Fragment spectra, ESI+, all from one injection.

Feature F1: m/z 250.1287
85.0285[20] [C4H5O2+] 88.0757[100] [C4H10NO+] 97.0282[3] 97.0648[5] [C6H9O+] 127.0383[4] 136.0618[51] [C5H6N5+] 186.0210[4] 250.1288[32] [C11H16N5O2+ precursor]
Best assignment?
Ion C11H16N5O2+, likely [M+H]+ of C11H15N5O2; structure open. This scan alone may not settle the call. Confidence 0.82. Eluted at 5.9 min.

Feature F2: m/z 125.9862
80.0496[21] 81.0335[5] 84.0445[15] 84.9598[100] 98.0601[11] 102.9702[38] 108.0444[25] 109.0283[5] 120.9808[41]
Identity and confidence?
Reads as calcium adduct ion (CaC3H4NO2+). Confidence 0.65. Eluted at 5.9 min.

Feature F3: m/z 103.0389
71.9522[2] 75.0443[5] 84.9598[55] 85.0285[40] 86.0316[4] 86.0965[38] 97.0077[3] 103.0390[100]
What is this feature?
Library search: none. No confident formula. Precursor loses H2O to 85.0285. Low-mass fragments fit 85.0285 C4H5O2+, 75.0443 C3H7O2+. Eluted at 6.0 min.

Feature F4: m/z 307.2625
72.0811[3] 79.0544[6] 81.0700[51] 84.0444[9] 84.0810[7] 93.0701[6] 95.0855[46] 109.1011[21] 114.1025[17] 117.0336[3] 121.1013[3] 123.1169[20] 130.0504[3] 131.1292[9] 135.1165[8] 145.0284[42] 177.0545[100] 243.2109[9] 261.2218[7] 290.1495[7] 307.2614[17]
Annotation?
Composition C20H35O2+; not identified further. Eluted at 6.0 min.

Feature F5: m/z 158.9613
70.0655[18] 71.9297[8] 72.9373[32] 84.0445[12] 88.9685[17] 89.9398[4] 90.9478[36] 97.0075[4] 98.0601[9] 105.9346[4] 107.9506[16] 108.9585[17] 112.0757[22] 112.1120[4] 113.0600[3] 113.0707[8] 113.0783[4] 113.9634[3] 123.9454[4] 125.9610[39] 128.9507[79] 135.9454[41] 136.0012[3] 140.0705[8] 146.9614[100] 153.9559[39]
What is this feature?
Likely inorganic or metal-containing ion. Confidence 0.80. Eluted at 6.0 min.

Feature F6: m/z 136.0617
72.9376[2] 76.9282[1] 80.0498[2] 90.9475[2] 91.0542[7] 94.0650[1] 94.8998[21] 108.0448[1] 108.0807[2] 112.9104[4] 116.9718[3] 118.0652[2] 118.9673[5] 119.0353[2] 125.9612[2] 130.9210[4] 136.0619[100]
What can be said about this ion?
Composition C5H6N5+; not identified further. Possibly formed in the source. Eluted at 6.0 min.

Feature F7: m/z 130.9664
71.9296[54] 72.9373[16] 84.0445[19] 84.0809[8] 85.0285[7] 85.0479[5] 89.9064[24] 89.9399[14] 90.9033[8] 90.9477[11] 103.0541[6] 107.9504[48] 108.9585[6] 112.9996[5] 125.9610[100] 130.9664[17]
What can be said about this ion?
Likely inorganic or metal-containing ion. Confidence 0.80. Eluted at 6.0 min.

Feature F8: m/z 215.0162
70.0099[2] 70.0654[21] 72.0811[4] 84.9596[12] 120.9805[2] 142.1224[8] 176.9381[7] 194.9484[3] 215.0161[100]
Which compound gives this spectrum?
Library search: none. No confident formula. Eluted at 6.0 min.

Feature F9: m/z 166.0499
80.0498[1] [C5H6N+ (loss of C3H2O3)] 93.0700[1] 95.0491[9] [C6H7O+ (loss of C2HNO2)] 107.0367[1] 107.0490[1] [C7H7O+ (loss of CHNO2)] 107.9059[2] 108.0444[6] [C6H6NO+ (loss of C2H2O2)] 110.0600[12] [C6H8NO+ (loss of C2O2)] 113.9640[1] 120.0807[12] 121.0646[1] 122.0599[4] [C7H8NO+ (loss of CO2)] 123.0440[4] [C7H7O2+ (loss of HNCO)] 124.0755[1] 125.9170[1] 138.0549[6] [C7H8NO2+ (loss of CO)] 138.0913[1] 143.9268[4] 148.0751[1] 151.0265[5] [C7H5NO3+•] 166.0499[100] [C8H8NO3+ precursor]
What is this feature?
Ion C8H8NO3+, likely [M+H]+ of C8H7NO3; structure open. Confidence 0.87. Eluted at 6.1 min.
Possible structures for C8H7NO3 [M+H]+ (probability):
  Coixol, COc1ccc2nc(O)oc2c1 0.45
  5-methoxy-3H-1,3-benzoxazol-2-one, COc1ccc2oc(=O)[nH]c2c1 0.11
  something else 0.44

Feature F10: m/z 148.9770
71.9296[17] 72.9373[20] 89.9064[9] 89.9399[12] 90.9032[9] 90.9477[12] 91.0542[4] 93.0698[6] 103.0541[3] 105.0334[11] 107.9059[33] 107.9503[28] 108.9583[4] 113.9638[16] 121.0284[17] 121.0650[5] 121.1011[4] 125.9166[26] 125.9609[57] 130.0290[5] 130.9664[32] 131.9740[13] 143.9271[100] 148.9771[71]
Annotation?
Likely inorganic or metal-containing ion. Confidence 0.80. Eluted at 6.1 min.

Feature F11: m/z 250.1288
85.0285[24] [C4H5O2+] 88.0757[100] [C4H10NO+] 97.0648[14] [C6H9O+] 120.0809[8] [C8H10N+] 127.0389[3] 136.0618[98] [C5H6N5+] 186.0217[5] 250.1288[57] [C11H16N5O2+ precursor]
What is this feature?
Ion C11H16N5O2+, likely [M+H]+ of C11H15N5O2; structure open. This scan alone may not settle the call. Confidence 0.79. Eluted at 6.1 min.

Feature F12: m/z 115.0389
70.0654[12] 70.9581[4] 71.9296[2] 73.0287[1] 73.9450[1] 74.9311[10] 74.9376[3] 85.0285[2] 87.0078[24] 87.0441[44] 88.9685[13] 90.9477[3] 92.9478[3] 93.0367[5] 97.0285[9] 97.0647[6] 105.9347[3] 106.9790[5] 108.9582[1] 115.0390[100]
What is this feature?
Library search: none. No confident formula. Precursor loses H2O to 97.0285, CO to 87.0441, C2H4 to 87.0078. Low-mass fragments fit 97.0285 C5H5O2+, 87.0441 C4H7O2+, 87.0078 C3H3O3+. Eluted at 6.1 min.

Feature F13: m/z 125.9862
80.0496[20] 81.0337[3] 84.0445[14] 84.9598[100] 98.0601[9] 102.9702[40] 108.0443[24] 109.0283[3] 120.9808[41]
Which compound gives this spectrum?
Reads as calcium adduct ion (CaC3H4NO2+). Confidence 0.65. Eluted at 6.1 min.

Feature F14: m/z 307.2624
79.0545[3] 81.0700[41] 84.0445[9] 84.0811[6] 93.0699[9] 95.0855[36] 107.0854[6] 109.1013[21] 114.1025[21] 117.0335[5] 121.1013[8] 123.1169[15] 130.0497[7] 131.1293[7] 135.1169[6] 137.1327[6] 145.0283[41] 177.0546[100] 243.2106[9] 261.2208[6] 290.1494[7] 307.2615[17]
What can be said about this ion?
Composition C20H35O2+; not identified further. Eluted at 6.1 min.

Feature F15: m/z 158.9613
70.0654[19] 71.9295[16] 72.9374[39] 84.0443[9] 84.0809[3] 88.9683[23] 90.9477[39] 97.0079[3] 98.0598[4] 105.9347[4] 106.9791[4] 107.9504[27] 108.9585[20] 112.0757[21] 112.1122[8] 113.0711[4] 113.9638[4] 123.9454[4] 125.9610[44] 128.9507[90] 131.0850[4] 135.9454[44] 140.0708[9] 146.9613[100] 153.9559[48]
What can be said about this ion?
Likely inorganic or metal-containing ion. Confidence 0.80. Eluted at 6.1 min.

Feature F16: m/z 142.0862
70.0656[2] [C4H8N+ (loss of C3H4O2)] 72.9373[4] 79.0544[3] [C6H7+ (loss of CH5NO2)] 81.0700[12] [C6H9+ (loss of CH3NO2)] 83.0493[4] [C5H7O+ (loss of C2H5NO)] 84.0809[26] [C5H10N+ (loss of C2H2O2)] 90.9476[3] 95.0490[2] [C6H7O+ (loss of CH5NO)] 96.0443[3] [C5H6NO+ (loss of C2H6O)] 96.0807[10] [C6H10N+ (loss of CH2O2)] 97.0284[2] [C5H5O2+ (loss of C2H7N)] 97.0648[2] [C6H9O+ (loss of CH3NO)] 98.0600[3] [C5H8NO+ (loss of C2H4O)] 100.0390[1] 100.0755[1] [C5H10NO+ (loss of C2H2O)] 100.8943[2] 108.9582[2] 113.9637[8] 114.0549[1] 114.0913[3] [C6H12NO+ (loss of CO)] 118.9672[3] 124.0394[1] 124.0757[7] [C7H10NO+ (loss of H2O)] 124.1118[6] 125.0231[2] 125.0598[8] [C7H9O2+ (loss of NH3)] 131.9742[6] 142.0863[100] [C7H12NO2+ precursor]
What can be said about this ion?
Ion formula probably C7H12NO2+. Confidence 0.85. Eluted at 6.1 min.

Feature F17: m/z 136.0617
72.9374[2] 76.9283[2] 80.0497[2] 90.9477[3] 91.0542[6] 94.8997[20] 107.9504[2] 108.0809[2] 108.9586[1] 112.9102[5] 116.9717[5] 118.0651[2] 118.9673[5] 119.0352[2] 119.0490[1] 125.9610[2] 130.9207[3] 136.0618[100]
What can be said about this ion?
Composition C5H6N5+; not identified further. Eluted at 6.2 min.

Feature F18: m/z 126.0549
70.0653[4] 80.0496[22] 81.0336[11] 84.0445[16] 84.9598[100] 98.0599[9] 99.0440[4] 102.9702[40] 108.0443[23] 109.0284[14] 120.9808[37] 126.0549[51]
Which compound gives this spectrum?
Ion C6H8NO2+, likely [M+H]+ of C6H7NO2; structure open. Much of the strong signal is not assigned to this ion. Eluted at 6.2 min.

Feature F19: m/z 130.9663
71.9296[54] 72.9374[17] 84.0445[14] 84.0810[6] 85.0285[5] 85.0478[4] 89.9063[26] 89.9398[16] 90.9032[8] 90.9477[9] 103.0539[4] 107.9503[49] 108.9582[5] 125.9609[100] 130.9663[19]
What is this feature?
Likely inorganic or metal-containing ion. Confidence 0.80. Eluted at 6.2 min.

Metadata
Sample origin: Solanum lycopersicum
Acquired on: Q Exactive
This injection: method: Scherzo column, positive ESI, Q Exactive; extract: methanol-water (1:1); material: Seedling; time: 24h
Data set: Tomato Endophyte Positive Mode
Repository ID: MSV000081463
